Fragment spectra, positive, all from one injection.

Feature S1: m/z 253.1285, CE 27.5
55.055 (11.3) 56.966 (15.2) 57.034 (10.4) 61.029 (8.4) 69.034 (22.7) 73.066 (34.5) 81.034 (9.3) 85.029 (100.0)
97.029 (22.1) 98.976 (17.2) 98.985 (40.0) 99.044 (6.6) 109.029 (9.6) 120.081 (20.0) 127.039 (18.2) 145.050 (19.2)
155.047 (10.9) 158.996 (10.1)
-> Precursor loses C6H12O6 to 73.066. Small ions: 120.081 C8H10N+, 57.034 C3H5O+.

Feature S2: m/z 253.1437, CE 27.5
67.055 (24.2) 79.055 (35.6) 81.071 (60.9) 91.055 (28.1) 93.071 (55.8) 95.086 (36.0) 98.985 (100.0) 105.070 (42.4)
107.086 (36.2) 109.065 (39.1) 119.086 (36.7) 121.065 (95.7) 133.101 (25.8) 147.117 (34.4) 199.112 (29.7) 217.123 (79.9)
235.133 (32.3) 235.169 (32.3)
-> Composition C14H21O4+; not identified further. Estimated probability 1.00.
Peak formulas, by exact mass: 67.055: C5H7+ (loss of C9H14O4) | 79.055: C6H7+ (loss of C8H14O4) | 81.071: C6H9+ (loss of C8H12O4) | 91.055: C7H7+ (loss of C7H14O4) | 93.071: C7H9+ (loss of C7H12O4) | 95.086: C7H11+ (loss of C7H10O4) | 105.070: C8H9+ (loss of C6H12O4) | 107.086: C8H11+ (loss of C6H10O4) | 109.065: C7H9O+ (loss of C7H12O3) | 119.086: C9H11+ (loss of C5H10O4) | 121.065: C8H9O+ (loss of C6H12O3) | 133.101: C10H13+ (loss of C4H8O4) | 147.117: C11H15+ (loss of C3H6O4) | 199.112: C14H15O+ (loss of 3 H2O) | 217.123: C14H17O2+ (loss of 2 H2O) | 235.133: C14H19O3+ (loss of H2O)

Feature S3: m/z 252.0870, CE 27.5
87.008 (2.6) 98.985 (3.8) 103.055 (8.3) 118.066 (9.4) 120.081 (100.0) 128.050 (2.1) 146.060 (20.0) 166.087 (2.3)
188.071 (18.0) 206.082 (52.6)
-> [M+H]+ of C12H13NO5, probably n-carboxyacetyl-d-phenylalanine, O=C(O)CC(=O)NC(Cc1ccccc1)C(=O)O. Class: Carboxylic acids and derivatives. Estimated probability 0.75.
Chance of each structure for C12H13NO5 [M+H]+: n-carboxyacetyl-d-phenylalanine, O=C(O)CC(=O)NC(Cc1ccccc1)C(=O)O: 75% | not listed: 25%
Peak formulas, by exact mass: 103.055: C8H7+ (loss of C4H7NO5) | 118.066: C8H8N+ (loss of C4H6O5) | 120.081: C8H10N+ phenylalanine immonium | 146.060: C9H8NO+ (loss of C3H6O4) | 188.071: C11H10NO2+ (loss of CH2O2 + H2O) | 206.082: C11H12NO3+ (loss of CH2O2)

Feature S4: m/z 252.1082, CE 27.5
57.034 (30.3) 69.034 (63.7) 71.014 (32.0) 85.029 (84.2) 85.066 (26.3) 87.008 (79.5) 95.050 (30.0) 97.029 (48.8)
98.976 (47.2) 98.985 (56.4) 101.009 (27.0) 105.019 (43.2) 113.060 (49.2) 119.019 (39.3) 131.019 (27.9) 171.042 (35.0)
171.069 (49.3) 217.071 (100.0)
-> Ion formula probably C9H18NO7+. Estimated probability 0.61.
Peak formulas, by exact mass: 57.034: C3H5O+ (loss of C6H13NO6) | 69.034: C4H5O+ (loss of C5H13NO6) | 71.014: C3H3O2+ (loss of C6H15NO5) | 85.029: C4H5O2+ (loss of C5H13NO5) | 85.066: C5H9O+ (loss of C4H9NO6) | 87.008: C3H3O3+ (loss of C6H15NO4) | 95.050: C6H7O+ (loss of C3H11NO6) | 97.029: C5H5O2+ (loss of C4H13NO5) | 105.019: C3H5O4+ (loss of C6H13NO3) | 113.060: C6H9O2+ (loss of C3H9NO5) | 217.071: C9H13O6+ (loss of H2O + NH3)

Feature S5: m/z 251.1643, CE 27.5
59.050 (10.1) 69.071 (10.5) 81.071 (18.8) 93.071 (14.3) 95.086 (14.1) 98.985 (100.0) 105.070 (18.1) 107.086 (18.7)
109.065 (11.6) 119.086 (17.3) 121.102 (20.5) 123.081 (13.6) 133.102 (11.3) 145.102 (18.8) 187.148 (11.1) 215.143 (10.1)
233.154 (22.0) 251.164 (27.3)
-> Composition C15H23O3+; not identified further. Estimated probability 1.00.
Peak formulas, by exact mass: 59.050: C3H7O+ (loss of C12H16O2) | 69.071: C5H9+ (loss of C10H14O3) | 81.071: C6H9+ (loss of C9H14O3) | 93.071: C7H9+ (loss of C8H14O3) | 95.086: C7H11+ (loss of C8H12O3) | 105.070: C8H9+ (loss of C7H14O3) | 107.086: C8H11+ (loss of C7H12O3) | 109.065: C7H9O+ (loss of C8H14O2) | 119.086: C9H11+ (loss of C6H12O3) | 121.102: C9H13+ (loss of C6H10O3) | 123.081: C8H11O+ (loss of C7H12O2) | 133.102: C10H13+ (loss of C5H10O3) | 145.102: C11H13+ (loss of C4H10O3) | 187.148: C14H19+ (loss of CH2O2 + H2O) | 215.143: C15H19O+ (loss of 2 H2O) | 233.154: C15H21O2+ (loss of H2O) | 251.164: precursor

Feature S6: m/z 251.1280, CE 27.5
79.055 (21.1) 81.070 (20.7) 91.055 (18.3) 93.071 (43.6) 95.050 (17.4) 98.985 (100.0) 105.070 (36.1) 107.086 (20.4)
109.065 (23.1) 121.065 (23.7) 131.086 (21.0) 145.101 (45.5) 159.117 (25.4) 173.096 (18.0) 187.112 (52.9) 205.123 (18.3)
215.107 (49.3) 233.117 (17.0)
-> Composition C14H19O4+; not identified further. Estimated probability 1.00.
Peak formulas, by exact mass: 79.055: C6H7+ (loss of C8H12O4) | 81.070: C6H9+ (loss of C8H10O4) | 91.055: C7H7+ (loss of C7H12O4) | 93.071: C7H9+ (loss of C7H10O4) | 95.050: C6H7O+ (loss of C8H12O3) | 105.070: C8H9+ (loss of C6H10O4) | 107.086: C8H11+ (loss of C6H8O4) | 109.065: C7H9O+ (loss of C7H10O3) | 121.065: C8H9O+ (loss of C6H10O3) | 131.086: C10H11+ (loss of C4H8O4) | 145.101: C11H13+ (loss of C3H6O4) | 159.117: C12H15+ (loss of C2H4O4) | 173.096: C12H13O+ (loss of C2H6O3) | 187.112: C13H15O+ (loss of CH2O2 + H2O) | 205.123: C13H17O2+ (loss of CH2O2) | 215.107: C14H15O2+ (loss of 2 H2O) | 233.117: C14H17O3+ (loss of H2O)

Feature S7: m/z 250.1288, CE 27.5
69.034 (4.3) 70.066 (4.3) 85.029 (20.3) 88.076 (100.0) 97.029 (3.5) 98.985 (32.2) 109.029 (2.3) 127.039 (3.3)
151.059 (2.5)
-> C10H20NO6+; most likely C10H19NO6 as [M+H]+. No structure assigned. Estimated probability 0.85.
Peak formulas, by exact mass: 69.034: C4H5O+ (loss of C6H15NO5) | 70.066: C4H8N+ (loss of C6H12O6) | 85.029: C4H5O2+ (loss of C6H15NO4) | 88.076: C4H10NO+ (loss of C6H10O5)

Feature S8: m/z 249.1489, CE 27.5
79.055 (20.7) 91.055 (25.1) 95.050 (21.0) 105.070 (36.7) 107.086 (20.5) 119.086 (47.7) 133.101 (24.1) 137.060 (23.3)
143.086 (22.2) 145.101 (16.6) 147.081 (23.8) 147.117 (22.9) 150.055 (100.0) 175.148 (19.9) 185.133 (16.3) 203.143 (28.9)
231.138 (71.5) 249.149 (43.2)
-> C15H21O3+; most likely C15H20O3 as [M+H]+. No structure assigned. Estimated probability 0.85.
Chance of each structure for C15H20O3 [M+H]+: parthenolide, C=C1C(=O)OC2C1CCC(C)=CCCC1(C)OC21: 14% | not listed: 86%
Peak formulas, by exact mass: 79.055: C6H7+ (loss of C9H14O3) | 91.055: C7H7+ (loss of C8H14O3) | 95.050: C6H7O+ (loss of C9H14O2) | 105.070: C8H9+ (loss of C7H12O3) | 107.086: C8H11+ (loss of C7H10O3) | 119.086: C9H11+ (loss of C6H10O3) | 133.101: C10H13+ (loss of C5H8O3) | 137.060: C8H9O2+ (loss of C7H12O) | 143.086: C11H11+ (loss of C4H10O3) | 145.101: C11H13+ (loss of C4H8O3) | 147.081: C10H11O+ (loss of C5H10O2) | 147.117: C11H15+ (loss of C4H6O3) | 175.148: C13H19+ (loss of C2H2O3) | 185.133: C14H17+ (loss of CH2O2 + H2O) | 203.143: C14H19O+ (loss of CH2O2) | 231.138: C15H19O2+ (loss of H2O) | 249.149: precursor

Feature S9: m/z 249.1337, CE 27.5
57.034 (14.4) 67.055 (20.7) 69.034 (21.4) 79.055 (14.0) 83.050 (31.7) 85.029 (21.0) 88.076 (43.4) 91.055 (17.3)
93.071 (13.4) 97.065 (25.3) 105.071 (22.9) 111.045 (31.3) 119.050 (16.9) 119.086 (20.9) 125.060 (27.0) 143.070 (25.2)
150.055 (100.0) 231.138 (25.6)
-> Small ions: 143.070 C7H11O3+, 97.065 C6H9O+, 88.076 C4H10NO+, 85.029 C4H5O2+, 83.050 C5H7O+.

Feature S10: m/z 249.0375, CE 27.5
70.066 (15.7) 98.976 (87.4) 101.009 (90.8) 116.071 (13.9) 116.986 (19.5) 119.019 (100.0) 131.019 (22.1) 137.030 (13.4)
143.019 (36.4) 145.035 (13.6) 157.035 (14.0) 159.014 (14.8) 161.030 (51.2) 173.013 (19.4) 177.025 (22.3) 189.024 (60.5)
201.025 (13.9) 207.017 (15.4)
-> Small ions: 116.071 C5H10NO2+, 70.066 C4H8N+.

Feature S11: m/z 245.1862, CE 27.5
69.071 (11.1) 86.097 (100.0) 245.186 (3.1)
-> Tentatively H-Leu-Ile-OH, CCC(C)C(NC(=O)C(N)CC(C)C)C(=O)O or a related isomer (C12H24N2O3, [M+H]+). Class: Carboxylic acids and derivatives. Estimated probability 0.52.
Chance of each structure for C12H24N2O3 [M+H]+: Isoleucylisoleucine, CCC(C)C(N)C(=O)NC(C(=O)O)C(C)CC: 6% | Leucylleucine, CC(C)CC(N)C(=O)NC(CC(C)C)C(=O)O: 5% | H-Leu-Ile-OH, CCC(C)C(NC(=O)C(N)CC(C)C)C(=O)O: 5% | H-Ile-Leu-OH, CCC(C)C(N)C(=O)NC(CC(C)C)C(=O)O: 4% | not listed: 80%
Peak formulas, by exact mass: 69.071: C5H9+ (loss of C7H16N2O3) | 86.097: C5H12N+ (loss of C7H13NO3) | 245.186: precursor

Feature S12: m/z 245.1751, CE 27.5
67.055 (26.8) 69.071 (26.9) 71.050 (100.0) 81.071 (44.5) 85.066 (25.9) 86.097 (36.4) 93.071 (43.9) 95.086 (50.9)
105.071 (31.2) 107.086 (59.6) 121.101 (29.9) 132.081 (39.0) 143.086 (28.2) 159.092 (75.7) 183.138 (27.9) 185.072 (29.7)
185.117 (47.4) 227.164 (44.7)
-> Precursor loses H2O to 227.164. Small ions: 159.092 C10H11N2+, 132.081 C9H10N+, 95.086 C7H11+, 86.097 C5H12N+, 85.066 C5H9O+, 81.071 C6H9+.

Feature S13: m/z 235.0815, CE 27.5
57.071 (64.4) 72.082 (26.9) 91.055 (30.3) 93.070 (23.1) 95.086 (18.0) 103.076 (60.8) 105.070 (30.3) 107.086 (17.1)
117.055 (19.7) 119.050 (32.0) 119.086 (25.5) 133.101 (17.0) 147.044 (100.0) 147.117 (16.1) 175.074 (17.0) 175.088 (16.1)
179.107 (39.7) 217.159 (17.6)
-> Small ions: 117.055 C5H9O3+, 103.076 C5H11O2+, 72.082 C4H10N+.

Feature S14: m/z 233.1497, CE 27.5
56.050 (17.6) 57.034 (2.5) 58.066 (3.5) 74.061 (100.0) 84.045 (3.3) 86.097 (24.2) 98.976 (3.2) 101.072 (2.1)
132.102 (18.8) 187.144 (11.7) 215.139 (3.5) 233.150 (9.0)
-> C10H21N2O4+; most likely C10H20N2O4 as [M+H]+. No structure assigned. Estimated probability 0.99.
Chance of each structure for C10H20N2O4 [M+H]+: Threonylleucine, CC(C)CC(NC(=O)C(N)C(C)O)C(=O)O: 30% | Thr-Ile, CCC(C)C(NC(=O)C(N)C(C)O)C(=O)O: 10% | not listed: 60%
Peak formulas, by exact mass: 56.050: C3H6N+ (loss of C7H15NO4) | 74.061: C3H8NO+ (loss of C7H13NO3) | 86.097: C5H12N+ (loss of C5H9NO4) | 132.102: C6H14NO2+ (loss of C4H7NO2) | 187.144: C9H19N2O2+ (loss of CH2O2) | 233.150: precursor

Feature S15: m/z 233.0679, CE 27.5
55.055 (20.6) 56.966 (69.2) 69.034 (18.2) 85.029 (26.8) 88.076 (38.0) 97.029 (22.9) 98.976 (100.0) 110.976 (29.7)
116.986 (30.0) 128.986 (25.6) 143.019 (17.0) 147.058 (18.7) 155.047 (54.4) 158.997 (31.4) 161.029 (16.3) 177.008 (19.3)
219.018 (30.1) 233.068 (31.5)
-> Small ions: 97.029 C5H5O2+, 88.076 C4H10NO+, 85.029 C4H5O2+.

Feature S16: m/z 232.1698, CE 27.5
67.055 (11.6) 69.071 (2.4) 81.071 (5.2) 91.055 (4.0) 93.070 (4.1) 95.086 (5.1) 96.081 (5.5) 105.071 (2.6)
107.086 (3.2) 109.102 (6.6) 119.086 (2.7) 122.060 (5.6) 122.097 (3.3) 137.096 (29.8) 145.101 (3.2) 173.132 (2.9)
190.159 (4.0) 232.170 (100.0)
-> C15H22NO+; most likely C15H21NO as [M+H]+. No structure assigned. Estimated probability 0.84.
Peak formulas, by exact mass: 67.055: C5H7+ (loss of C10H15NO) | 69.071: C5H9+ (loss of C10H13NO) | 81.071: C6H9+ (loss of C9H13NO) | 91.055: C7H7+ (loss of C8H15NO) | 93.070: C7H9+ (loss of C8H13NO) | 95.086: C7H11+ (loss of C8H11NO) | 96.081: C6H10N+ (loss of C9H12O) | 105.071: C8H9+ (loss of C7H13NO) | 107.086: C8H11+ (loss of C7H11NO) | 109.102: C8H13+ (loss of C7H9NO) | 119.086: C9H11+ (loss of C6H11NO) | 122.060: C7H8NO+ (loss of C8H14) | 122.097: C8H12N+ (loss of C7H10O) | 137.096: C9H13O+ (loss of C6H9N) | 145.101: C11H13+ (loss of C4H9NO) | 173.132: C13H17+ (loss of C2H5NO) | 190.159: C13H20N+ (loss of C2H2O) | 232.170: precursor

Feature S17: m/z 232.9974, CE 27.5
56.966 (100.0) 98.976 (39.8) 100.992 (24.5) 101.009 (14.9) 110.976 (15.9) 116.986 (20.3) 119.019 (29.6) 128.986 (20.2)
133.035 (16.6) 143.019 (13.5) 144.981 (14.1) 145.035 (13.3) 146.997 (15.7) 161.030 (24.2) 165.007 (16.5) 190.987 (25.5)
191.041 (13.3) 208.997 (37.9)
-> Precursor loses C2H2O to 190.987, C3H2O3 to 146.997, C6H8O6 to 56.966.

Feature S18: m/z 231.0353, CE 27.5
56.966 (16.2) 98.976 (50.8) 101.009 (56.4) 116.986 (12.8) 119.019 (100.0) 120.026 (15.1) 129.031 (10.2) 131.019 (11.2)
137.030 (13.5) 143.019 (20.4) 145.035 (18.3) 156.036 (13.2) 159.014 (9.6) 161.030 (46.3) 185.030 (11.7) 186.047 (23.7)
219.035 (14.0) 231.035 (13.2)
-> Precursor loses CH2O2 to 185.030, C3H2O3 to 145.035.

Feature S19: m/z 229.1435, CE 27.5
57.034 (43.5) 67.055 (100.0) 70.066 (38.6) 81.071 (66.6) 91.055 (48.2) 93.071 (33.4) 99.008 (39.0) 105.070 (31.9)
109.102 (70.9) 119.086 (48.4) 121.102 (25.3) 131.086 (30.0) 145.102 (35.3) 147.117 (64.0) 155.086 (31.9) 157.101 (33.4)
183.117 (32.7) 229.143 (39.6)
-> Small ions: 121.102 C9H13+, 109.102 C8H13+, 99.008 C4H3O3+, 93.071 C7H9+, 70.066 C4H8N+.

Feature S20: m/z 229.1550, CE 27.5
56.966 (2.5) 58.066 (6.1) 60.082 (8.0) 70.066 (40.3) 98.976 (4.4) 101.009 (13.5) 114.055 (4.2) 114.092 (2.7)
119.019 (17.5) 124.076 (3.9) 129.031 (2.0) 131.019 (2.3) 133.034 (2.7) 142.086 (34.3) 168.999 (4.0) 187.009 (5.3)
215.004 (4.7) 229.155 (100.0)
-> Ion formula probably C11H21N2O3+. The call may need more than this one scan. Estimated probability 0.71.
Chance of each structure for C11H20N2O3 [M]+: Tmap, CC(C(=O)N1CCCC1C(=O)[O-])[N+](C)(C)C: 30% | not listed: 70%
Peak formulas, by exact mass: 58.066: C3H8N+ (loss of C8H13NO3) | 60.082: C3H10N+ (loss of C8H11NO3) | 70.066: C4H8N+ (loss of C7H13NO3) | 114.055: C5H8NO2+ (loss of C6H13NO) | 114.092: C6H12NO+ (loss of C5H9NO2) | 124.076: C7H10NO+ (loss of C4H11NO2) | 142.086: C7H12NO2+ (loss of C4H9NO) | 229.155: precursor

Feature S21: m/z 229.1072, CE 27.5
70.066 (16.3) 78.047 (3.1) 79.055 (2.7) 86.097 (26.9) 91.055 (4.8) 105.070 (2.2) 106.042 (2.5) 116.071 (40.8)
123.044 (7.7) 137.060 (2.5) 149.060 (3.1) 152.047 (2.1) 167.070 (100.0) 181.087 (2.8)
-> Small ions: 123.044 C7H7O2+, 86.097 C5H12N+.

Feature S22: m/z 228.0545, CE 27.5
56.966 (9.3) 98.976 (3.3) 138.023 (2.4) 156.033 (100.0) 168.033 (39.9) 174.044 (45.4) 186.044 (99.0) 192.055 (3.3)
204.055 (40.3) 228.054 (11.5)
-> Likely calcium adduct ion: CaC8H14NO4+. Estimated probability 0.89.

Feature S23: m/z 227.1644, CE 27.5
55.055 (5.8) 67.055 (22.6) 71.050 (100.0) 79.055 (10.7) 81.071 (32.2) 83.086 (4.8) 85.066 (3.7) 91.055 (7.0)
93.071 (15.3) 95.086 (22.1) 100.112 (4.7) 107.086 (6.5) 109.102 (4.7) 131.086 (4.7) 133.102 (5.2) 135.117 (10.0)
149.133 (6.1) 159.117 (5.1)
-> Tentatively the lipid FA 12:2;O methyl ester (C13H22O3, [M+H]+). Estimated probability 0.59.
Peak formulas, by exact mass: 55.055: C4H7+ (loss of C9H16O3) | 67.055: C5H7+ (loss of C8H16O3) | 71.050: C4H7O+ (loss of C9H16O2) | 79.055: C6H7+ (loss of C7H16O3) | 81.071: C6H9+ (loss of C7H14O3) | 83.086: C6H11+ (loss of C7H12O3) | 91.055: C7H7+ (loss of C6H16O3) | 93.071: C7H9+ (loss of C6H14O3) | 95.086: C7H11+ (loss of C6H12O3) | 107.086: C8H11+ (loss of C5H12O3) | 109.102: C8H13+ (loss of C5H10O3) | 131.086: C10H11+ (loss of C3H12O3) | 133.102: C10H13+ (loss of C3H10O3) | 135.117: C10H15+ (loss of C3H8O3) | 149.133: C11H17+ (loss of C2H6O3) | 159.117: C12H15+ (loss of CH8O3)

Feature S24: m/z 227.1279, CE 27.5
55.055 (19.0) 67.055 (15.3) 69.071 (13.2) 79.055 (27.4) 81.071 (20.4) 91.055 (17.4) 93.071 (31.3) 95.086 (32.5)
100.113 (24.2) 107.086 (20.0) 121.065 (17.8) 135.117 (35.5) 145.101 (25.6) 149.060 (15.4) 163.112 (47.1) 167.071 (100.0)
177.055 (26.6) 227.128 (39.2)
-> C12H19O4+; most likely C12H18O4 as [M+H]+. No structure assigned. Estimated probability 0.86.
Peak formulas, by exact mass: 55.055: C4H7+ (loss of C8H12O4) | 67.055: C5H7+ (loss of C7H12O4) | 69.071: C5H9+ (loss of C7H10O4) | 79.055: C6H7+ (loss of C6H12O4) | 81.071: C6H9+ (loss of C6H10O4) | 91.055: C7H7+ (loss of C5H12O4) | 93.071: C7H9+ (loss of C5H10O4) | 95.086: C7H11+ (loss of C5H8O4) | 107.086: C8H11+ (loss of C4H8O4) | 121.065: C8H9O+ (loss of C4H10O3) | 135.117: C10H15+ (loss of C2H4O4) | 145.101: C11H13+ (loss of CH6O4) | 149.060: C9H9O2+ (loss of C3H10O2) | 163.112: C11H15O+ (loss of CH2O2 + H2O) | 167.071: C9H11O3+ (loss of C3H8O) | 227.128: precursor

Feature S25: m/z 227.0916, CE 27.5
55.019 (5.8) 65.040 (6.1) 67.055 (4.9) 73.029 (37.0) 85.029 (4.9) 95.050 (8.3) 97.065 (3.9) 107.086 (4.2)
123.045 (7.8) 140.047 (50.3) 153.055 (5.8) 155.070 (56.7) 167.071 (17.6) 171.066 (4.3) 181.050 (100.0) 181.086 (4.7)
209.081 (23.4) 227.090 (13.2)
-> Tentatively COc1cc(C(=O)CCO)cc(OC)c1O (C11H14O5, [M+H]+). Class: Organooxygen compounds. Estimated probability 0.67.
Chance of each structure for C11H14O5 [M+H]+: COc1cc(C(=O)CCO)cc(OC)c1O: 67% | not listed: 33%
Peak formulas, by exact mass: 55.019: C3H3O+ (loss of C8H12O4) | 65.040: C5H5+ (loss of C6H10O5) | 67.055: C5H7+ (loss of C6H8O5) | 73.029: C3H5O2+ (loss of C8H10O3) | 85.029: C4H5O2+ (loss of C7H10O3) | 95.050: C6H7O+ (loss of C5H8O4) | 107.086: C8H11+ (loss of C3H4O5) | 123.045: C7H7O2+ (loss of C4H8O3) | 140.047: C7H8O3+• | 153.055: C8H9O3+ (loss of C3H6O2) | 155.070: C8H11O3+ (loss of C3H4O2) | 167.071: C9H11O3+ (loss of C2H4O2) | 171.066: C8H11O4+ (loss of C3H4O) | 181.050: C9H9O4+ (loss of C2H6O) | 181.086: C10H13O3+ (loss of CH2O2) | 209.081: C11H13O4+ (loss of H2O) | 227.090: precursor

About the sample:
Species named by the depositors: Euonymus alatus
Acquired on: Q Exactive
Project: Reference metabolome of Euonymus alatus, several tissues, redundant spectra removed
